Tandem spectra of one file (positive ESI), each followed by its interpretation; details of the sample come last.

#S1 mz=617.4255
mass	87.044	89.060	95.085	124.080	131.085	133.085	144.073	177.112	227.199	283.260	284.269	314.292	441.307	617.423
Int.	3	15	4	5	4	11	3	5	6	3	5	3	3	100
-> Fragments with one fitting formula: 131.085 C10H11+, 87.044 C4H7O2+. No confident formula. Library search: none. It comes off at 6.1 min.

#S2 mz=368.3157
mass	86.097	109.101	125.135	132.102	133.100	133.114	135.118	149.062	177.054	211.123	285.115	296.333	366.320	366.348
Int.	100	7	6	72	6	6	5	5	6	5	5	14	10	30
ion	C5H12N+	C8H13+	-	C6H14NO2+	-	-	C10H15+	-	-	-	-	-	-	-
-> A weak lead: FA 16:1 amide of leucine, C22H41NO3, [M+H]+. Confidence 0.58. It comes off at 6.0 min.

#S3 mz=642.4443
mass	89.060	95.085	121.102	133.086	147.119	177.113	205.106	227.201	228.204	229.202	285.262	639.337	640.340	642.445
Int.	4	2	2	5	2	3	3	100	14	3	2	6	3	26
ion	-	-	-	C6H13O3+	-	-	-	C14H27O2+	-	-	-	-	-	precursor
-> Tentatively CCCCCCCCCCCC(=O)OCCOCCOCCOCCOCCOCCOCCOCCOCCC(=O)O or a related isomer (C31H60O12, [M+NH4]+). Confidence 0.51. It comes off at 5.4 min.
Possible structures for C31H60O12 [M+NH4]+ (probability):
  CCCCCCCCCCCC(=O)OCCOCCOCCOCCOCCOCCOCCOCCOCCC(=O)O, p=0.30
  CCCCCCCCCCCC(=O)OCCOCCOCCOCCOCCOCCOCCOCCOCC(=O)OC, p=0.18
  other, p=0.52

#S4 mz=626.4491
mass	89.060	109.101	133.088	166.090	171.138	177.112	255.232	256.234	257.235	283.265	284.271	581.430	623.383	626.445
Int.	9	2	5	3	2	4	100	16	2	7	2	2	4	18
ion	C4H9O2+	-	-	-	-	-	C16H31O2+	-	-	-	-	-	-	precursor
-> Best ion formula, uncertain: C31H64NO11+. Confidence 0.50. It comes off at 6.1 min.
Possible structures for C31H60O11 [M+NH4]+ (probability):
  CCCCCCCCCCCCCC(=O)OCCOCCOCCOCCOCCOCCOCCOCCC(=O)O (in silico), p=0.09
  CCCCCCCCCCCCCC(=O)OCCOCCOCCOCCOCCOCCOCCOCC(=O)OC (in silico), p=0.03
  other, p=0.88

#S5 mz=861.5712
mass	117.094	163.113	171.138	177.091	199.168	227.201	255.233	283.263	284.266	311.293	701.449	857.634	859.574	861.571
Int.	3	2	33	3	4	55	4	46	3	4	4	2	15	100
ion	-	C11H15O+	C10H19O2+	C11H13O2+	-	C14H27O2+	C16H31O2+	C18H35O2+	-	-	-	-	-	precursor
-> Best ion formula, uncertain: C44H86KO13+. Another ion of the same compound would help confirm this. Confidence 0.67. It comes off at 7.9 min.

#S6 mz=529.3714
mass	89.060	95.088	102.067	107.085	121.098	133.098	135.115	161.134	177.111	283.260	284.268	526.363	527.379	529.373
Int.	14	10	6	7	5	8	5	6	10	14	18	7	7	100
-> Fragments with one fitting formula: 133.098 C5H13N2O2+, 89.060 C4H9O2+. Often a marker: 89.060 (polyethylene glycol unit); isomers are possible. No confident formula. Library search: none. It comes off at 6.1 min.

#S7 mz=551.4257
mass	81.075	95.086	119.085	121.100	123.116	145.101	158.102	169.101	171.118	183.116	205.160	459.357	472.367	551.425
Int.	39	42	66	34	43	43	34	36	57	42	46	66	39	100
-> Fragments with one fitting formula: 169.101 C13H13+, 95.086 C7H11+. No confident formula. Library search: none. It comes off at 10.0 min.

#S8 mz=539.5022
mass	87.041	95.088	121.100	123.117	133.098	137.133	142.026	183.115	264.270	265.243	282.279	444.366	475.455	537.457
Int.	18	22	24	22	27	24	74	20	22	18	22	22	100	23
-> Best ion formula, uncertain: C34H67O4+. A better scan would help confirm this. Much of the strong signal is not assigned to this ion. It comes off at 12.0 min.

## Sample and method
Organism or sample type: Homo sapiens
MS platform: maXis
Preparation in this study: Fecal swabs extracted in 90% ethanol with sonication, dried and resuspended; reverse-phase C18 UHPLC with water/acetonitrile and 0.1% formic acid, Bruker Impact HD qTOF, data-dependent MS/MS.
Material: feces (swab extract)
Extract: 90% ethanol
Study: AMG 500 09202016
Tags: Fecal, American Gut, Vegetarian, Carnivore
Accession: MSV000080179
